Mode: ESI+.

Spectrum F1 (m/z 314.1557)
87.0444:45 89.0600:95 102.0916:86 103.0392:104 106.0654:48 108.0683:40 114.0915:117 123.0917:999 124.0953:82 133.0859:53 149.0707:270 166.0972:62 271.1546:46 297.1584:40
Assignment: Small ions: 123.0917 C7H11N2+, 103.0392 C4H7O3+, 89.0600 C4H9O2+. Retention time: 94 s.

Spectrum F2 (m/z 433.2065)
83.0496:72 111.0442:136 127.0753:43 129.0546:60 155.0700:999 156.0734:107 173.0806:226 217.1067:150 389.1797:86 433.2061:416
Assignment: [M+H]+ of C20H32O10; best candidate, uncertain: 1,4,7,14,17,20-hexaoxacyclohexacosane-8,13,21,26-tetrone, O=C1CCCCC(=O)OCCOCCOC(=O)CCCCC(=O)OCCOCCO1. Estimated probability 0.67. Retention time: 98 s.
Annotated peaks: m/z 433.2061 C20H33O10+ (precursor); m/z 389.1797 C18H29O9+; m/z 217.1067 C10H17O5+; m/z 173.0806 C8H13O4+; m/z 129.0546 C6H9O3+; m/z 127.0753 C7H11O2+; m/z 111.0442 C6H7O2+; m/z 83.0496 C5H7O+
Candidates for C20H32O10 [M+H]+, with the chance of each: 1,4,7,14,17,20-hexaoxacyclohexacosane-8,13,21,26-tetrone, O=C1CCCCC(=O)OCCOCCOC(=O)CCCCC(=O)OCCOCCO1: 67%; other: 33%

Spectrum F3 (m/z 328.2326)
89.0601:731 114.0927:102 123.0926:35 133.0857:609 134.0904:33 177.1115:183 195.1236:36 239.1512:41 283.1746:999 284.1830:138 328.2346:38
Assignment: [M+NH4]+ of C14H30O7; best candidate, uncertain: CCOCCOCCOCCOCCOCCOCCO. Class: Organooxygen compounds. Estimated probability 0.62. Retention time: 94 s.
Annotated peaks: m/z 328.2346 C14H34NO7+ (precursor); m/z 283.1746 C12H27O7+; m/z 239.1512 C10H23O6+; m/z 177.1115 C8H17O4+; m/z 133.0857 C6H13O3+; m/z 89.0601 C4H9O2+
Candidates for C14H30O7 [M+NH4]+, with the chance of each: CCOCCOCCOCCOCCOCCOCCO: 62%; other: 38%

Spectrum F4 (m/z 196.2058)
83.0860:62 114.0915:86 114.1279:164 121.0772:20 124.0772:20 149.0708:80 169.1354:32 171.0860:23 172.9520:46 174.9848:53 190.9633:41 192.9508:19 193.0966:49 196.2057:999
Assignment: [M+H]+ of C13H25N; best candidate, uncertain: N,N-Dicyclohexylmethylamine, CN(C1CCCCC1)C1CCCCC1. Retention time: 89 s.

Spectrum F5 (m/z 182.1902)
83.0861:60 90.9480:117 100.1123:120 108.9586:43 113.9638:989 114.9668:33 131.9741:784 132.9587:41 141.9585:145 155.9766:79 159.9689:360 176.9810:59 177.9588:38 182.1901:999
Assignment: The ion is C12H24N+. Some main peaks are unassigned, so the spectrum may be mixed. Retention time: 94 s.

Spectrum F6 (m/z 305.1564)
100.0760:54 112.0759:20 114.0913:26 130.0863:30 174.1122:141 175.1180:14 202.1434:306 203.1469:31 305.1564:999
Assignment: Tentative composition C12H26NaO7+. This scan alone may not settle the call. Retention time: 88 s.

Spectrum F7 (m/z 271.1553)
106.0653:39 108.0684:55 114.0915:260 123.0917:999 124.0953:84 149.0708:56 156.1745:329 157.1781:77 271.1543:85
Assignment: Likely formula C15H18N4O ([M+H]+, ion C15H19N4O+). Estimated probability 0.70. Retention time: 90 s.
Annotated peaks: m/z 271.1543 C15H19N4O+ (precursor); m/z 149.0708 C8H9N2O+; m/z 123.0917 C7H11N2+; m/z 114.0915 C6H12NO+
Candidates for C15H18N4O [M+H]+, with the chance of each: 1,3-bis(5-amino-2-methylphenyl)urea, Cc1ccc(N)cc1NC(=O)Nc1cc(N)ccc1C: 45%; 1,3-bis(3-amino-4-methylphenyl)urea, Cc1ccc(NC(=O)Nc2ccc(C)c(N)c2)cc1N: 5%; 1,3-bis(3-amino-2-methylphenyl)urea, Cc1c(N)cccc1NC(=O)Nc1cccc(N)c1C: 3%; other: 47%

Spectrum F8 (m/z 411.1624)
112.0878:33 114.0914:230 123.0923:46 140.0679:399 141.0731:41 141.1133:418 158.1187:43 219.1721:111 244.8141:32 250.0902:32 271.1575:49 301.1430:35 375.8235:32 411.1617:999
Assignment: Likely formula C16H22N6O7 ([M+H]+, ion C16H23N6O7+). This scan alone may not settle the call. Estimated probability 0.74. Retention time: 93 s.
Annotated peaks: m/z 411.1617 C16H23N6O7+ (precursor); m/z 301.1430 C14H17N6O2+; m/z 271.1575 C15H19N4O+; m/z 158.1187 C8H16NO2+; m/z 141.1133 C6H13N4+; m/z 123.0923 C7H11N2+; m/z 114.0914 C6H12NO+; m/z 112.0878 C5H10N3+

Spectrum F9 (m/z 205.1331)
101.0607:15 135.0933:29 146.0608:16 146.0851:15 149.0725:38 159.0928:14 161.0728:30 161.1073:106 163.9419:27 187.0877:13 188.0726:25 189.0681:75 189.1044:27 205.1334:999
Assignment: Tentative composition C12H17N2O+. Retention time: 92 s.

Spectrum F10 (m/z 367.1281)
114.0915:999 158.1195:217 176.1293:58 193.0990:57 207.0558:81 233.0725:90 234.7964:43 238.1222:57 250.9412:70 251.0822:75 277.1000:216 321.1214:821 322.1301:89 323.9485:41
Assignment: Tentative formulas, best first: C18H18F3N2O3+ 0.15. Retention time: 95 s.

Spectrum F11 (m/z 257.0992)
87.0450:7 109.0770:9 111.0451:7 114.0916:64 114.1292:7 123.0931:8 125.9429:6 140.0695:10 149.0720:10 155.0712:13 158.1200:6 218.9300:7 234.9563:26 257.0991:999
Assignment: The ion is C10H18NaO6+. Another ion of the same compound would help confirm this. Retention time: 98 s.

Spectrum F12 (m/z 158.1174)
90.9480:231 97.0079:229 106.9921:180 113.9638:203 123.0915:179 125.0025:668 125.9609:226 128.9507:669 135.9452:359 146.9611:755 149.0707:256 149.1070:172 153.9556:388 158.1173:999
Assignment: Tentative composition C8H16NO2+. The call may need more than this one scan. Some main peaks are unassigned, so the spectrum may be mixed. Retention time: 91 s.

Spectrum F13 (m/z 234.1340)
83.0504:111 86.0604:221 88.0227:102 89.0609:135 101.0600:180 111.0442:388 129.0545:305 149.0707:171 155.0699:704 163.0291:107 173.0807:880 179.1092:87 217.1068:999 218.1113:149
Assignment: The ion is C10H20NO5+. This scan alone may not settle the call. Estimated probability 0.98. Retention time: 95 s.
Annotated peaks: m/z 217.1068 C10H17O5+; m/z 173.0807 C8H13O4+; m/z 129.0545 C6H9O3+; m/z 111.0442 C6H7O2+; m/z 101.0600 C5H9O2+; m/z 89.0609 C4H9O2+; m/z 83.0504 C5H7O+

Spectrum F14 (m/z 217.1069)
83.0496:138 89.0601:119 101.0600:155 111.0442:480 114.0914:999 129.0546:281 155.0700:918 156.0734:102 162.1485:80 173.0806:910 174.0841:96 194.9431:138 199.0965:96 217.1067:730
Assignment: Tentative composition C10H17O5+. Estimated probability 0.78. Retention time: 91 s.
Annotated peaks: m/z 217.1067 C10H17O5+ (precursor); m/z 199.0965 C10H15O4+; m/z 173.0806 C8H13O4+; m/z 129.0546 C6H9O3+; m/z 111.0442 C6H7O2+; m/z 101.0600 C5H9O2+; m/z 89.0601 C4H9O2+; m/z 83.0496 C5H7O+

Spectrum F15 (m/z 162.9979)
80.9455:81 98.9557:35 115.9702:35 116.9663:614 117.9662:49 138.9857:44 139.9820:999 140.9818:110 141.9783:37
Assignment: Likely inorganic or metal-containing ion. Estimated probability 0.80. Retention time: 95 s.

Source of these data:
Sample origin: Homo sapiens
MS platform: Q Exactive
Study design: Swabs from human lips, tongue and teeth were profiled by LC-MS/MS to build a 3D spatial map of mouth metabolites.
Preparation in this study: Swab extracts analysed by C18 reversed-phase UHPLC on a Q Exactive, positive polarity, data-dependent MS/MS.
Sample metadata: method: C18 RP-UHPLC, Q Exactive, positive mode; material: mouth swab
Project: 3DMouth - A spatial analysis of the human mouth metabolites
Keywords: Human, Swab, Mouth, Teeth
MassIVE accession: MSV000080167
